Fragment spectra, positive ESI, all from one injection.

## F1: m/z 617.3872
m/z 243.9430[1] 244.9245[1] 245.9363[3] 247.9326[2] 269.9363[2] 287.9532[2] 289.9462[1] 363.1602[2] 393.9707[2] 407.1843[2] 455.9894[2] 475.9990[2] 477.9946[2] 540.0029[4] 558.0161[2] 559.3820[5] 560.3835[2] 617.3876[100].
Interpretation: Tentative composition C30H58NaO11+. A better scan would help confirm this. Retention time: 6.9 min.

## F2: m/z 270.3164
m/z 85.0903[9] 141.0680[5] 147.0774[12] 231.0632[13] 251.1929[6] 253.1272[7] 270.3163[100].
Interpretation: Tentative composition C18H40N+. Retention time: 7.1 min.

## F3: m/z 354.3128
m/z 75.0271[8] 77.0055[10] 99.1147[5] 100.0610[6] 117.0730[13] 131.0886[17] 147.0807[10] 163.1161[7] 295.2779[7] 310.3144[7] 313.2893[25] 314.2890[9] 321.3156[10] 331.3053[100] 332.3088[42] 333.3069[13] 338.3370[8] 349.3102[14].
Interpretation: Tentative composition C23H41NNa+. This ion alone may not settle the call. Some main peaks are unassigned, so the spectrum may be mixed. Retention time: 7.2 min.

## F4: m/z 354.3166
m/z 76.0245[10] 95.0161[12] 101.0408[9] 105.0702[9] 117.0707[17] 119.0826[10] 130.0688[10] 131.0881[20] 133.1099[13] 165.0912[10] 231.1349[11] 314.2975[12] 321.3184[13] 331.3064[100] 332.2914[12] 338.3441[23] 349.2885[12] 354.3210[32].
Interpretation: Fragments with one fitting formula: 105.0702 C8H9+. Retention time: 7.1 min.

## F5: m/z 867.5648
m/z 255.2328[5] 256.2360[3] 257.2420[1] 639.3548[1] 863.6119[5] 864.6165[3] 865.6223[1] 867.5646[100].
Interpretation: Tentative composition C42H84NaO16+. This ion alone may not settle the call. Retention time: 6.8 min.

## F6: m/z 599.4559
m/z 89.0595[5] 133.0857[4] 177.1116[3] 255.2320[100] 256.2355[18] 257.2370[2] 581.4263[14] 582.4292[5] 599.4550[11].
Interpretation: Tentative composition C31H65O10+. The selected precursor is its M+2 isotope peak. Retention time: 6.9 min.

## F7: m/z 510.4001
m/z 133.0850[3] 255.2323[100] [C16H31O2+] 256.2358[19] 257.2383[2] 493.3757[19] 494.3781[6] 510.3990[13] [C26H56NO8+ (precursor)].
Interpretation: [M+NH4]+ of C26H52O8; a weak lead is CCCCCCCCCCCCCC(=O)OCCOCCOCCOCCOCCOCCO or something close to it. Likely class: Fatty Acyls. Retention time: 7.0 min.
Candidates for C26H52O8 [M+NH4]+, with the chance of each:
  CCCCCCCCCCCCCC(=O)OCCOCCOCCOCCOCCOCCO (60%)
  none of these (40%)

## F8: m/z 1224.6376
m/z 133.1013[46] [C10H13+] 149.1324[77] [C11H17+] 169.1012[63] [C13H13+] 207.1154[45] [C16H15+] 591.4308[52] 689.3987[51] 749.4440[48] [C41H65O12+] 864.5122[49] 865.5308[45] 924.5087[62] [C44H78NO19+] 974.8383[45] 985.5492[55] [C46H83NO21+•] 1103.5769[58] [C51H91O25+] 1106.6248[55] 1162.5651[54] [C55H88NO25+ loss of C3H10O] 1163.5804[100] [C56H91O25+ loss of C2H7NO] 1166.6185[52] 1221.5376[51].
Interpretation: Tentative composition C58H98NO26+. Retention time: 7.1 min.

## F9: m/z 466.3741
m/z 255.2321[100] [C16H31O2+] 256.2356[18] 257.2394[2] 449.3471[10] [C24H49O7+ loss of NH3] 450.3514[3] 466.3764[2] [C24H52NO7+ (precursor)].
Interpretation: [M+NH4]+ of C24H48O7; a weak lead is CCCCCCCCCCCCCC(=O)OCCOCCOCCOCCOCCO or something close to it. Likely class: Fatty Acyls. Retention time: 7.0 min.
Candidates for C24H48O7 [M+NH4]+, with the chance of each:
  CCCCCCCCCCCCCC(=O)OCCOCCOCCOCCOCCO (67%)
  none of these (33%)

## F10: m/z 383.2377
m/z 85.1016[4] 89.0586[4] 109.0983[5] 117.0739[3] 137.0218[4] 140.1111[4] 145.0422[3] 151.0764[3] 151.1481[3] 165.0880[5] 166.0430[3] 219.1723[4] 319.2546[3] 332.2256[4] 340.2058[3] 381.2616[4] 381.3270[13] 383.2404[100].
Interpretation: Fragments with one fitting formula: 151.1481 C11H19+, 89.0586 C4H9O2+, 85.1016 C6H13+. Commonly read as 89.0586 (polyethylene glycol unit), though other structures fit. Retention time: 7.1 min.

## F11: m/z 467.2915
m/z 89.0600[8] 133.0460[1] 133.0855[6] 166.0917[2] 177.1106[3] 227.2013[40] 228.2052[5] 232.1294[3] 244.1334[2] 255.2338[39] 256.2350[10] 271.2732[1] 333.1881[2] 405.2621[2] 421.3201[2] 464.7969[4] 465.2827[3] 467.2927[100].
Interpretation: Tentative composition C31H40NaO2+. A better scan would help confirm this. Retention time: 6.8 min.

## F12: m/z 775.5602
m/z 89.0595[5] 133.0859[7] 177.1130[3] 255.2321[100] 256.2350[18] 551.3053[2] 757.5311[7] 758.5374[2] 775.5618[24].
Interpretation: Tentative composition C39H81O14+. The selected precursor is its M+2 isotope peak. Retention time: 6.9 min.

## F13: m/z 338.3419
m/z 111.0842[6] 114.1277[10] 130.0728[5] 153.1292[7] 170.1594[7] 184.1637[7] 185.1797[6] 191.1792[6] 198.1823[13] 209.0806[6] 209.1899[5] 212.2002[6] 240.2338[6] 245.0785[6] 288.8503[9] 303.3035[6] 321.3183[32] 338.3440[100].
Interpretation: Precursor loses H2O + NH3 to 303.3035. Fragments with one fitting formula: 114.1277 C7H16N+. Retention time: 7.1 min.

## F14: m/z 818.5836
m/z 89.0596[4] 133.0863[7] [C6H13O3+] 177.1113[3] 255.2326[100] [C16H31O2+] 256.2357[16] 257.2389[2] 801.5571[5] [C40H81O15+ loss of NH3] 802.5637[3] 818.5837[74] [C40H84NO15+ (precursor)].
Interpretation: Likely CCCCCCCCCCCCCC(=O)OCCOCCOCCOCCOCCOCCOCCOCCOCCOCCOCCOCCOCCO or a close isomer (C40H80O15, [M+NH4]+). Likely class: Fatty Acyls. Retention time: 6.8 min.
Candidates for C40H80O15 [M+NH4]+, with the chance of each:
  CCCCCCCCCCCCCC(=O)OCCOCCOCCOCCOCCOCCOCCOCCOCCOCCOCCOCCOCCO (78%)
  none of these (22%)

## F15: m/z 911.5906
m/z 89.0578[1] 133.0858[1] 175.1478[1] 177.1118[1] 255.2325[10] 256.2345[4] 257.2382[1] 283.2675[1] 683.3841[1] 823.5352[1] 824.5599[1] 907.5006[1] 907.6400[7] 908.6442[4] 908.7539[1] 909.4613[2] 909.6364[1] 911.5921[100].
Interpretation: Likely CCCCCCCCCCCCCC(=O)OCCOCCOCCOCCOCCOCCOCCOCCOCCOCCOCCOCCOCCOCCOCCO or a close isomer (C44H88O17, [M+Na]+). Retention time: 6.8 min.

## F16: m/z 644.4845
m/z 89.0595[4] 133.0862[4] 255.2324[100] [C16H31O2+] 256.2358[18] 419.2262[3] 625.4525[15] 626.4566[4] 642.4785[46] 644.4844[4].
Interpretation: Tentative composition C34H71KNO7+. This ion alone may not settle the call. Retention time: 6.9 min.

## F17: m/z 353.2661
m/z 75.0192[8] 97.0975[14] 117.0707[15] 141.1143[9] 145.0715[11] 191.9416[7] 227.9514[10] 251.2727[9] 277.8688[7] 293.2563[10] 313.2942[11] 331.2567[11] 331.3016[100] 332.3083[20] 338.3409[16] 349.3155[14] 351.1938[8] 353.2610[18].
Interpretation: Tentative composition C19H38NaO4+. This ion alone may not settle the call. Some main peaks are unassigned, so the spectrum may be mixed. Retention time: 7.2 min.

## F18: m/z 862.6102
m/z 89.0594[7] [C4H9O2+] 133.0854[10] [C6H13O3+] 177.1116[4] 255.2320[100] [C16H31O2+] 256.2347[16] 639.3568[2] 845.5815[3] 846.5789[2] 862.6105[60] [C42H88NO16+ (precursor)].
Interpretation: Likely CCCCCCCCCCCCCC(=O)OCCOCCOCCOCCOCCOCCOCCOCCOCCOCCOCCOCCOCCOCCO or a close isomer (C42H84O16, [M+NH4]+). Likely class: Fatty Acyls. Retention time: 6.8 min.
Candidates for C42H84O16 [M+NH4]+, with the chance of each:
  CCCCCCCCCCCCCC(=O)OCCOCCOCCOCCOCCOCCOCCOCCOCCOCCOCCOCCOCCOCCO (78%)
  none of these (22%)

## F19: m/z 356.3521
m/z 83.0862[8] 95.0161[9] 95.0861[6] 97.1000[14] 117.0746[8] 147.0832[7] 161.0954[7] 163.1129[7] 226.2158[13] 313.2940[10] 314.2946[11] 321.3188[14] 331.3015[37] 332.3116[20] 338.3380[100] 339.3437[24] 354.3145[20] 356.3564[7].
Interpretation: C22H46NO2+; most likely C22H45NO2 as [M+H]+. No structure assigned. Retention time: 7.1 min.

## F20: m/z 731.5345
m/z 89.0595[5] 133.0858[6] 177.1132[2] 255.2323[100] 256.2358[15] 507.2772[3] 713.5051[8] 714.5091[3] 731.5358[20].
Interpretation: Tentative composition C37H77O13+. The selected precursor is its M+2 isotope peak. Retention time: 6.9 min.

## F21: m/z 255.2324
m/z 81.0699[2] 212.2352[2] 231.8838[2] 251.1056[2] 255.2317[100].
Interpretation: Tentative composition C16H31O2+. Retention time: 7.0 min.

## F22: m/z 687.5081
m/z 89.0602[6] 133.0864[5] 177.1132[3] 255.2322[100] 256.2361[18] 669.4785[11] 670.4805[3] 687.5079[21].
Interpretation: Tentative composition C35H73O12+. The selected precursor is its M+2 isotope peak. Retention time: 6.9 min.

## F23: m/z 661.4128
m/z 227.2004[1] [C14H27O2+] 255.2331[3] 256.2353[2] 319.1364[1] 407.1870[2] [C16H32NaO10+] 433.2013[1] [C18H34NaO10+] 441.2874[1] 451.2190[1] [C20H35O11+] 523.4716[1] 529.3309[1] [C26H50NaO9+] 603.4052[6] 604.4059[2] 618.3976[1] 641.4405[1] 658.4431[1] 658.5087[1] 659.4280[1] 661.4142[100] [C32H62NaO12+ (precursor)].
Interpretation: C32H62NaO12+; most likely C32H62O12 as [M+Na]+. No structure assigned. A better scan would help confirm this. Retention time: 6.9 min.
Candidates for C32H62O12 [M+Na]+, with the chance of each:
  CCCCCCCCCCCCCC(=O)OCCOCCOCCOCCOCCOCCOCCOCCOCC(=O)O (in silico) (17%)
  none of these (83%)

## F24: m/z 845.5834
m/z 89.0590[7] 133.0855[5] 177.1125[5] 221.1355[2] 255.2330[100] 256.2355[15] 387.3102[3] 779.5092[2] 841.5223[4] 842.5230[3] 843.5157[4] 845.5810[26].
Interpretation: Tentative composition C42H85O16+. This ion alone may not settle the call. Retention time: 6.8 min.

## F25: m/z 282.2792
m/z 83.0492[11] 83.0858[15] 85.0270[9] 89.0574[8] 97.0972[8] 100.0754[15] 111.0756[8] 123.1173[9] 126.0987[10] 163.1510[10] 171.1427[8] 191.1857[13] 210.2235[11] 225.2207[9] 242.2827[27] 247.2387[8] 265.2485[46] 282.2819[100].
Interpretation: Fragments with one fitting formula: 123.1173 C9H15+, 83.0858 C6H11+, 83.0492 C5H7O+. Retention time: 7.2 min.

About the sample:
Organism: Homo sapiens
MS platform: maXis
Study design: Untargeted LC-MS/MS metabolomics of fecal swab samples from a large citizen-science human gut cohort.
Clinical group: unhealthy (not otherwise specified)
Material: feces
Extract: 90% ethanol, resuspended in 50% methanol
Study: AmericanGut3K dataset
